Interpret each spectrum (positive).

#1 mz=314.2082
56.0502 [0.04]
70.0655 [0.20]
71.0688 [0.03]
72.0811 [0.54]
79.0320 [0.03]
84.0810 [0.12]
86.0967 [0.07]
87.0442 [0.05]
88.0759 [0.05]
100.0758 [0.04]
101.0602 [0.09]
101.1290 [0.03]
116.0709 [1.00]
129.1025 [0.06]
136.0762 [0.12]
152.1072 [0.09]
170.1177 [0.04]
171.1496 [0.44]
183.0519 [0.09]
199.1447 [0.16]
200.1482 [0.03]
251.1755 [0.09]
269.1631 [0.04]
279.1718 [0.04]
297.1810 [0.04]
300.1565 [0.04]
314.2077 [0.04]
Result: [M+H]+ of C15H27N3O4; a weak lead is Val-Val-Pro, CC(C)C(N)C(=O)NC(C(=O)N1CCCC1C(=O)O)C(C)C or something close to it. Likely class: Carboxylic acids and derivatives. RT = 1.0 min.
Peak formulas, by exact mass: 314.2077: C15H28N3O4+ (precursor) | 279.1718: C15H23N2O3+ (loss of H2O + NH3) | 251.1755: C14H23N2O2+ (loss of CH5NO2) | 199.1447: C10H19N2O2+ | 171.1496: C9H19N2O+ | 152.1072: C9H14NO+ | 136.0762: C8H10NO+ | 129.1025: C6H13N2O+ | 116.0709: C5H10NO2+ | 101.0602: C5H9O2+ | 100.0758: C5H10NO+ | 88.0759: C4H10NO+ | 87.0442: C4H7O2+ | 86.0967: C5H12N+ | 84.0810: C5H10N+ | 72.0811: C4H10N+ | 70.0655: C4H8N+ | 56.0502: C3H6N+
Possible structures for C15H27N3O4 [M+H]+ (probability): 58% Val-Val-Pro, CC(C)C(N)C(=O)NC(C(=O)N1CCCC1C(=O)O)C(C)C | 42% none of these

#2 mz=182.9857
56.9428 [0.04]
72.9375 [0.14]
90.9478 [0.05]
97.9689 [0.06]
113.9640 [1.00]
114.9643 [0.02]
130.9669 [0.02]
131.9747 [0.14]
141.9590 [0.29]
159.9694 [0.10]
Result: Reads as inorganic or metal-containing ion. RT = 1.0 min

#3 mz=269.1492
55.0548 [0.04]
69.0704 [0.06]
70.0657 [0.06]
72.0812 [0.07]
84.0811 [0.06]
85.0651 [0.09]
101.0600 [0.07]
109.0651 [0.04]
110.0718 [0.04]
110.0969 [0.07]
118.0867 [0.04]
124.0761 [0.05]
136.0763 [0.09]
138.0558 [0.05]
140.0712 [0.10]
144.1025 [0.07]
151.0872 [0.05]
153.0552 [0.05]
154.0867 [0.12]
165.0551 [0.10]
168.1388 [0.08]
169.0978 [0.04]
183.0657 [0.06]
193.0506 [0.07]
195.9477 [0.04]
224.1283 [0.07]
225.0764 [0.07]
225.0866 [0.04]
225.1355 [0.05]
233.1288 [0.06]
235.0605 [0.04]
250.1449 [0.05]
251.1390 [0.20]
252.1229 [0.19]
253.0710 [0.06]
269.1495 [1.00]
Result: Precursor loses NH3 to 252.1229, H2O to 251.1390, 2 H2O to 233.1288, CH3NO to 224.1283. Ranked ion formulas (unconfirmed): C13H21N2O4+ 0.90. Top candidate: [M+H]+ of C13H20N2O4. Under C13H21N2O4+: fragment formulas: 252.1229 C13H18NO4+, 251.1390 C13H19N2O3+, 233.1288 C13H17N2O2+, 225.0866 C10H13N2O4+, 224.1283 C12H18NO3+, 183.0657 C9H11O4+, 169.0978 C8H13N2O2+, 168.1388 C10H18NO+, 165.0551 C9H9O3+, 154.0867 C8H12NO2+, 153.0552 C8H9O3+, 151.0872 C8H11N2O+, 144.1025 C7H14NO2+, 140.0712 C7H10NO2+, 138.0558 C7H8NO2+, 136.0763 C8H10NO+, 124.0761 C7H10NO+, 118.0867 C5H12NO2+, 110.0969 C7H12N+, 109.0651 C7H9O+, 101.0600 C5H9O2+, 85.0651 C5H9O+, 84.0811 C5H10N+, 72.0812 C4H10N+, 70.0657 C4H8N+, 69.0704 C5H9+, 55.0548 C4H7+. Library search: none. RT = 0.9 min

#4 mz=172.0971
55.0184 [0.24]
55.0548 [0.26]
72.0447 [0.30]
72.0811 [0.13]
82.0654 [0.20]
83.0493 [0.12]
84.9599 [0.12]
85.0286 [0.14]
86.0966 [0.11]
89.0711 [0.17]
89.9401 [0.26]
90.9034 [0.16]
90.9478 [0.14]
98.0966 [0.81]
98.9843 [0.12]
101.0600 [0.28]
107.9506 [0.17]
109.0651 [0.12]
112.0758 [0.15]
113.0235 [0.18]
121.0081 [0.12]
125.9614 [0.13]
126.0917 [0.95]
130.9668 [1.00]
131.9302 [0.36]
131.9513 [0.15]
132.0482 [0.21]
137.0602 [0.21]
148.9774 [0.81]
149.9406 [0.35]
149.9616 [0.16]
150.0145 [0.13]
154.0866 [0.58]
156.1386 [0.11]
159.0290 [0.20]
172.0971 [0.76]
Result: Likely formula C8H13NO3 ([M+H]+, ion C8H14NO3+). RT = 0.8 min.
Peak formulas, by exact mass: 172.0971: C8H14NO3+ (precursor) | 154.0866: C8H12NO2+ (loss of H2O) | 137.0602: C8H9O2+ (loss of H2O + NH3) | 126.0917: C7H12NO+ (loss of CH2O2) | 113.0235: C5H5O3+ (loss of C3H9N) | 112.0758: C6H10NO+ (loss of C2H4O2) | 109.0651: C7H9O+ (loss of CH5NO2) | 101.0600: C5H9O2+ (loss of C3H5NO) | 98.0966: C6H12N+ (loss of C2H2O3) | 86.0966: C5H12N+ (loss of C3H2O3) | 85.0286: C4H5O2+ (loss of C4H9NO) | 83.0493: C5H7O+ (loss of C3H7NO2) | 82.0654: C5H8N+ (loss of C3H6O3) | 72.0811: C4H10N+ | 72.0447: C3H6NO+ | 55.0548: C4H7+ | 55.0184: C3H3O+

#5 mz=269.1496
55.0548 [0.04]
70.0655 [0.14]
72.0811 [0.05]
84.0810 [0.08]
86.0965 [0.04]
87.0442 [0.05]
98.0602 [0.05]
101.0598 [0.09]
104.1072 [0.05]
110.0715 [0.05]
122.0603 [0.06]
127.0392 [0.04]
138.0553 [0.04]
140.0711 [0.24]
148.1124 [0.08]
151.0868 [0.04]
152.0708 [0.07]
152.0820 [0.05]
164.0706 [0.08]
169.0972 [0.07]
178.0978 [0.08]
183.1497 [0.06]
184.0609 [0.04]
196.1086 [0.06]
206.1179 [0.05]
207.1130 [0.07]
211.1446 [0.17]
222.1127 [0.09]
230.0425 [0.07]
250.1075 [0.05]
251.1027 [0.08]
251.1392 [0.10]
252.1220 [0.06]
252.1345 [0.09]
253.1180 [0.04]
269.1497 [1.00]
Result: Ion formula probably C13H21N2O4+. This scan alone may not settle the call. RT = 0.8 min.
Peak formulas, by exact mass: 269.1497: C13H21N2O4+ (precursor) | 253.1180: C12H17N2O4+ (loss of CH4) | 251.1392: C13H19N2O3+ (loss of H2O) | 222.1127: C12H16NO3+ (loss of CH5NO) | 211.1446: C11H19N2O2+ (loss of C2H2O2) | 207.1130: C11H15N2O2+ (loss of C2H6O2) | 206.1179: C12H16NO2+ (loss of CH5NO2) | 184.0609: C8H10NO4+ (loss of C5H11N) | 183.1497: C10H19N2O+ (loss of C3H2O3) | 169.0972: C8H13N2O2+ | 164.0706: C9H10NO2+ | 152.0708: C8H10NO2+ | 151.0868: C8H11N2O+ | 148.1124: C10H14N+ | 140.0711: C7H10NO2+ | 138.0553: C7H8NO2+ | 127.0392: C6H7O3+ | 122.0603: C7H8NO+ | 104.1072: C5H14NO+ | 101.0598: C5H9O2+ | 98.0602: C5H8NO+ | 87.0442: C4H7O2+ | 86.0965: C5H12N+ | 84.0810: C5H10N+ | 72.0811: C4H10N+ | 70.0655: C4H8N+ | 55.0548: C4H7+

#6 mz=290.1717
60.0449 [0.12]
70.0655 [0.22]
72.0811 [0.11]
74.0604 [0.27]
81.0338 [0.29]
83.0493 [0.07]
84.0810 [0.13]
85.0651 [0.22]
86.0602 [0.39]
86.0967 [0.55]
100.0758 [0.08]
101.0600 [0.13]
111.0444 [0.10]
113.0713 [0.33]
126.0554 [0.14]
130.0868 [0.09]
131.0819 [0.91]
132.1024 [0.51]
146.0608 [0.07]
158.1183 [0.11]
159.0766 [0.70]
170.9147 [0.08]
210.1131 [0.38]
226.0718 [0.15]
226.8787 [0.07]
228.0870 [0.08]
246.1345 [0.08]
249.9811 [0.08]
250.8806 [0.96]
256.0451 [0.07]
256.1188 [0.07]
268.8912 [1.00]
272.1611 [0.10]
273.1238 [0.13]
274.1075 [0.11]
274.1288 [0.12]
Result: Likely formula C12H23N3O5 ([M+H]+, ion C12H24N3O5+). RT = 0.8 min.
Peak formulas, by exact mass: 272.1611: C12H22N3O4+ (loss of H2O) | 246.1345: C11H20NO5+ (loss of CH4N2) | 210.1131: C11H16NO3+ (loss of CH8N2O2) | 159.0766: C6H11N2O3+ | 158.1183: C8H16NO2+ | 146.0608: C9H8NO+ | 132.1024: C6H14NO2+ | 131.0819: C5H11N2O2+ | 130.0868: C6H12NO2+ | 126.0554: C6H8NO2+ | 113.0713: C5H9N2O+ | 111.0444: C6H7O2+ | 101.0600: C5H9O2+ | 100.0758: C5H10NO+ | 86.0967: C5H12N+ | 86.0602: C4H8NO+ | 85.0651: C5H9O+ | 84.0810: C5H10N+ | 83.0493: C5H7O+ | 81.0338: C5H5O+ | 74.0604: C3H8NO+ | 72.0811: C4H10N+ | 70.0655: C4H8N+ | 60.0449: C2H6NO+

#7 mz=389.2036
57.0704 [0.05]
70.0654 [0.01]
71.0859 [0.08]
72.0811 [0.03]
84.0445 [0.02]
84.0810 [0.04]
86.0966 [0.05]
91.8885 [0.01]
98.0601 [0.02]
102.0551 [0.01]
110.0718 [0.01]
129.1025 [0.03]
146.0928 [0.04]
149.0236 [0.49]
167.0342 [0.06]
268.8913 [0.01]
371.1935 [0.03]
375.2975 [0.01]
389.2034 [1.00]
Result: Likely formula C16H28N4O7 ([M+H]+, ion C16H29N4O7+). This scan alone may not settle the call. RT = 0.9 min.
Peak formulas, by exact mass: 389.2034: C16H29N4O7+ (precursor) | 371.1935: C16H27N4O6+ (loss of H2O) | 167.0342: C8H7O4+ | 149.0236: C8H5O3+ | 146.0928: C5H12N3O2+ | 129.1025: C6H13N2O+ | 86.0966: C5H12N+ | 84.0810: C5H10N+ | 72.0811: C4H10N+ | 71.0859: C5H11+ | 57.0704: C4H9+
Possible structures for C16H28N4O7 [M+H]+ (probability): 16% Glu-Gln-Leu, CC(C)CC(NC(=O)C(CCC(N)=O)NC(=O)C(N)CCC(=O)O)C(=O)O | 6% Gln-Glu-Leu, CC(C)CC(NC(=O)C(CCC(=O)O)NC(=O)C(N)CCC(N)=O)C(=O)O | 3% Glu-Gln-Ile, CCC(C)C(NC(=O)C(CCC(N)=O)NC(=O)C(N)CCC(=O)O)C(=O)O | 75% none of these

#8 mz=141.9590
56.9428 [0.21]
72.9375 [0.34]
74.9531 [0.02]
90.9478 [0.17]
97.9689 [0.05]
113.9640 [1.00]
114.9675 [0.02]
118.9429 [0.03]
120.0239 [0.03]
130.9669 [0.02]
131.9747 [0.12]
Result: Reads as inorganic or metal-containing ion. RT = 0.8 min

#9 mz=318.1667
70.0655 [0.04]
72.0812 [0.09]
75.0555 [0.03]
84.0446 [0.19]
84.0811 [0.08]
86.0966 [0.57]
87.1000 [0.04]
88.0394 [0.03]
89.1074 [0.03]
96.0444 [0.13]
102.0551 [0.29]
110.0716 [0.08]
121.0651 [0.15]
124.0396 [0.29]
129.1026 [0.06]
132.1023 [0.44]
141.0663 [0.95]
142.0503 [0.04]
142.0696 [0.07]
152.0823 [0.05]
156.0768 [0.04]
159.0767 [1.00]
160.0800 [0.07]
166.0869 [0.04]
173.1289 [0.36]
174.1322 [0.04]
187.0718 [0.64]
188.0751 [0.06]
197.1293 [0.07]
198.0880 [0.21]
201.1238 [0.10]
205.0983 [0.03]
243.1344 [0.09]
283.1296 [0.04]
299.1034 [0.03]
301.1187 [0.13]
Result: [M+H]+ of C13H23N3O6; a weak lead is Gly-Glu-Leu, CC(C)CC(NC(=O)C(CCC(=O)O)NC(=O)CN)C(=O)O or something close to it. Likely class: Carboxylic acids and derivatives. RT = 0.9 min.
Peak formulas, by exact mass: 243.1344: C11H19N2O4+ (loss of C2H5NO2) | 201.1238: C9H17N2O3+ | 198.0880: C8H12N3O3+ | 197.1293: C10H17N2O2+ | 187.0718: C7H11N2O4+ | 173.1289: C8H17N2O2+ | 159.0767: C6H11N2O3+ | 156.0768: C6H10N3O2+ | 152.0823: C7H10N3O+ | 142.0503: C6H8NO3+ | 141.0663: C6H9N2O2+ | 132.1023: C6H14NO2+ | 129.1026: C6H13N2O+ | 124.0396: C6H6NO2+ | 121.0651: C8H9O+ | 110.0716: C5H8N3+ | 102.0551: C4H8NO2+ | 96.0444: C5H6NO+ | 86.0966: C5H12N+ | 84.0811: C5H10N+ | 84.0446: C4H6NO+ | 72.0812: C4H10N+
Possible structures for C13H23N3O6 [M+H]+ (probability): 33% Gly-Glu-Leu, CC(C)CC(NC(=O)C(CCC(=O)O)NC(=O)CN)C(=O)O | 9% Gly-Glu-Ile, CCC(C)C(NC(=O)C(CCC(=O)O)NC(=O)CN)C(=O)O | 58% none of these

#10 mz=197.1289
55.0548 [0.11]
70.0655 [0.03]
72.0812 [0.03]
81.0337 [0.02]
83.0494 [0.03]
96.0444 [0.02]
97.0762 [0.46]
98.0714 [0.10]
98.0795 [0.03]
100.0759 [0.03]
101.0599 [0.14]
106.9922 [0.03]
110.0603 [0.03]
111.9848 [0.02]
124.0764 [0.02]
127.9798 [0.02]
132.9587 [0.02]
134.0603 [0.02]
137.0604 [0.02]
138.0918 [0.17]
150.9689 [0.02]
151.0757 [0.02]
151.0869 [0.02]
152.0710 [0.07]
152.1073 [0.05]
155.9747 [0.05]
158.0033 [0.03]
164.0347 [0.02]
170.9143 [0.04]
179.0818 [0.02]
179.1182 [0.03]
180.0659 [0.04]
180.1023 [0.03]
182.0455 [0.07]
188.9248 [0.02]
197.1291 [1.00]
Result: Ion formula probably C10H17N2O2+. This scan alone may not settle the call. RT = 0.7 min.
Peak formulas, by exact mass: 197.1291: C10H17N2O2+ (precursor) | 180.1023: C10H14NO2+ (loss of NH3) | 179.1182: C10H15N2O+ (loss of H2O) | 152.1073: C9H14NO+ (loss of CH3NO) | 152.0710: C8H10NO2+ (loss of C2H7N) | 151.0869: C8H11N2O+ (loss of C2H6O) | 138.0918: C8H12NO+ (loss of C2H5NO) | 137.0604: C8H9O2+ (loss of C2H8N2) | 134.0603: C8H8NO+ (loss of C2H9NO) | 124.0764: C7H10NO+ (loss of C3H7NO) | 110.0603: C6H8NO+ (loss of C4H9NO) | 101.0599: C5H9O2+ (loss of C5H8N2) | 100.0759: C5H10NO+ (loss of C5H7NO) | 97.0762: C5H9N2+ | 96.0444: C5H6NO+ | 83.0494: C5H7O+ | 81.0337: C5H5O+ | 72.0812: C4H10N+ | 70.0655: C4H8N+ | 55.0548: C4H7+
Possible structures for C10H13NO2 [M+NH4]+ (probability): 11% Salsolinol, CC1NCCc2cc(O)c(O)cc21 | 89% none of these

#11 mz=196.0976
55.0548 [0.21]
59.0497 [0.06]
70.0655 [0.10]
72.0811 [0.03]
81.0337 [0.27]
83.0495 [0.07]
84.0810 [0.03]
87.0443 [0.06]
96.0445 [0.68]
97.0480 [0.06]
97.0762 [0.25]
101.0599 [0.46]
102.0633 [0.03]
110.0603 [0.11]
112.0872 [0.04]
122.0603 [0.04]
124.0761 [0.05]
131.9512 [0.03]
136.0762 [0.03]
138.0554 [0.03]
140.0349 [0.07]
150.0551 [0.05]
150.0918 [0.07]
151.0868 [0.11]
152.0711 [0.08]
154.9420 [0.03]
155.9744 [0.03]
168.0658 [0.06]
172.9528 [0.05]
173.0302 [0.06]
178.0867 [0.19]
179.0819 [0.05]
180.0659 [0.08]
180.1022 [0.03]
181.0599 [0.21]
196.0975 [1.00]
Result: Likely formula C10H13NO3 ([M+H]+, ion C10H14NO3+). RT = 0.5 min.
Peak formulas, by exact mass: 196.0975: C10H14NO3+ (precursor) | 180.0659: C9H10NO3+ (loss of CH4) | 178.0867: C10H12NO2+ (loss of H2O) | 168.0658: C8H10NO3+ (loss of C2H4) | 152.0711: C8H10NO2+ (loss of C2H4O) | 150.0918: C9H12NO+ (loss of CH2O2) | 150.0551: C8H8NO2+ (loss of C2H6O) | 140.0349: C6H6NO3+ (loss of C4H8) | 138.0554: C7H8NO2+ (loss of C3H6O) | 136.0762: C8H10NO+ (loss of C2H4O2) | 124.0761: C7H10NO+ (loss of C3H4O2) | 122.0603: C7H8NO+ (loss of C3H6O2) | 110.0603: C6H8NO+ (loss of C4H6O2) | 101.0599: C5H9O2+ (loss of C5H5NO) | 96.0445: C5H6NO+ | 87.0443: C4H7O2+ | 84.0810: C5H10N+ | 83.0495: C5H7O+ | 81.0337: C5H5O+ | 72.0811: C4H10N+ | 70.0655: C4H8N+ | 59.0497: C3H7O+ | 55.0548: C4H7+

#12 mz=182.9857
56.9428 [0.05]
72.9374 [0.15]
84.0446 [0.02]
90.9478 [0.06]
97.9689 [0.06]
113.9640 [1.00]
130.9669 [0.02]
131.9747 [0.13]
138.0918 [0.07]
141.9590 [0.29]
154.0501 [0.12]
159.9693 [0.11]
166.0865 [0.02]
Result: Reads as inorganic or metal-containing ion. RT = 0.6 min

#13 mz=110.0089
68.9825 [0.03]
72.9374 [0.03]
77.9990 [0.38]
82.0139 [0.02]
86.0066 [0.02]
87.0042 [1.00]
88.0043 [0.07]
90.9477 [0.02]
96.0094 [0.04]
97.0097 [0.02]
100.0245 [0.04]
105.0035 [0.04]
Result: Reads as magnesium adduct ion (MgC3H4NO2+). RT = 0.1 min

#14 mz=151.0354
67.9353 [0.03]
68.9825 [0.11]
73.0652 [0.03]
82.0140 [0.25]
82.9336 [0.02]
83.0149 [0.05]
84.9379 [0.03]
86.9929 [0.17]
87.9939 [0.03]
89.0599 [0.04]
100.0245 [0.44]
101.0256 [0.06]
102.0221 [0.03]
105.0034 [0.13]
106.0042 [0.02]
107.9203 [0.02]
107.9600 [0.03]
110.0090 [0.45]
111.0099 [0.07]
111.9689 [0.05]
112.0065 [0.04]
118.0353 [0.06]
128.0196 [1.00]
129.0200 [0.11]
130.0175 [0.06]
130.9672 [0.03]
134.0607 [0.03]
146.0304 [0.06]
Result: Reads as magnesium adduct ion (MgC5H7N2O2+). RT = 0.1 min

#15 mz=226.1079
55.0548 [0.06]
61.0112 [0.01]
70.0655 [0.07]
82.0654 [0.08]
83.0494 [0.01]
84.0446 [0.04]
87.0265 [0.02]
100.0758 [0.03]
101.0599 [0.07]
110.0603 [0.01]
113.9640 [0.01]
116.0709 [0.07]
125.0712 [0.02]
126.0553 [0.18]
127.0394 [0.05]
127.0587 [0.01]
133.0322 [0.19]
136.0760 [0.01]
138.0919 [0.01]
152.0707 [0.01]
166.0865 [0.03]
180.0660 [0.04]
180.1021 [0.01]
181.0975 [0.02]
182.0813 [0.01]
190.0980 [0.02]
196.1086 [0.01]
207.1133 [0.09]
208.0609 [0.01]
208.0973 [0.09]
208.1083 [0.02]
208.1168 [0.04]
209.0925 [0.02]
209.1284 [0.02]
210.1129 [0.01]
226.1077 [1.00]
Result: Likely formula C11H15NO4 ([M+H]+, ion C11H16NO4+). This scan alone may not settle the call. RT = 0.7 min.
Peak formulas, by exact mass: 226.1077: C11H16NO4+ (precursor) | 208.0973: C11H14NO3+ (loss of H2O) | 182.0813: C9H12NO3+ (loss of C2H4O) | 180.1021: C10H14NO2+ (loss of CH2O2) | 180.0660: C9H10NO3+ (loss of C2H6O) | 166.0865: C9H12NO2+ (loss of C2H4O2) | 152.0707: C8H10NO2+ (loss of C3H6O2) | 138.0919: C8H12NO+ (loss of C3H4O3) | 136.0760: C8H10NO+ (loss of C3H6O3) | 127.0394: C6H7O3+ (loss of C5H9NO) | 126.0553: C6H8NO2+ | 116.0709: C5H10NO2+ | 110.0603: C6H8NO+ | 101.0599: C5H9O2+ | 100.0758: C5H10NO+ | 84.0446: C4H6NO+ | 83.0494: C5H7O+ | 82.0654: C5H8N+ | 70.0655: C4H8N+ | 55.0548: C4H7+

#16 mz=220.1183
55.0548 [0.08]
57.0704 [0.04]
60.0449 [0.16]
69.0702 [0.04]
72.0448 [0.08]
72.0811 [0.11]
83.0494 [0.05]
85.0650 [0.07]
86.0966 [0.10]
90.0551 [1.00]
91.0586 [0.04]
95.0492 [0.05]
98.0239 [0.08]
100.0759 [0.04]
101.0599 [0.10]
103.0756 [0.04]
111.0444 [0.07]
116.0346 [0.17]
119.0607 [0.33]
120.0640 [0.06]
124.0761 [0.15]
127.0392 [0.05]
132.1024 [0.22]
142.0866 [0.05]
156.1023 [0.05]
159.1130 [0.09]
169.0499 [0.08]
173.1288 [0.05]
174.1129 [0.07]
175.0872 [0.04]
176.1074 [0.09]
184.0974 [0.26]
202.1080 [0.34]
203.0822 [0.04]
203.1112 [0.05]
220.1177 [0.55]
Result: Likely pantothenic acid, CC(C)(CO)C(O)C(=O)NCCC(=O)O (C9H17NO5, [M+H]+). This scan alone may not settle the call. RT = 0.7 min.
Peak formulas, by exact mass: 220.1177: C9H18NO5+ (precursor) | 202.1080: C9H16NO4+ (loss of H2O) | 184.0974: C9H14NO3+ (loss of 2 H2O) | 174.1129: C8H16NO3+ (loss of CH2O2) | 156.1023: C8H14NO2+ (loss of CH2O2 + H2O) | 142.0866: C7H12NO2+ (loss of C2H6O3) | 132.1024: C6H14NO2+ (loss of C3H4O3) | 127.0392: C6H7O3+ (loss of C3H11NO2) | 124.0761: C7H10NO+ (loss of C2H8O4) | 116.0346: C4H6NO3+ from *C(=O)NCCC(=O)O | 111.0444: C6H7O2+ | 103.0756: C5H11O2+ from *C(O)C(C)(C)CO | 101.0599: C5H9O2+ | 98.0239: C4H4NO2+ | 95.0492: C6H7O+ | 90.0551: C3H8NO2+ | 86.0966: C5H12N+ | 85.0650: C5H9O+ | 83.0494: C5H7O+ | 72.0811: C4H10N+ | 72.0448: C3H6NO+ | 69.0702: C5H9+ | 60.0449: C2H6NO+ | 55.0548: C4H7+
Possible structures for C9H17NO5 [M+H]+ (probability): 73% pantothenic acid, CC(C)(CO)C(O)C(=O)NCCC(=O)O | 7% CC(C)(CO)C(O)C(=O)OCCC(N)=O | 20% none of these

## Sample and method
Sample origin: Homo sapiens
Acquired on: Q Exactive
Preparation in this study: Feces extracted with methanol-water (1:1), sulfadimethoxine internal standard; reverse phase C18 LC, Q Exactive, electrospray positive mode.
Treatment: vegan diet
Method: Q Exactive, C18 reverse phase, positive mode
Extract: methanol-water (1:1)
Material: feces
Material form: aqueous
Dataset: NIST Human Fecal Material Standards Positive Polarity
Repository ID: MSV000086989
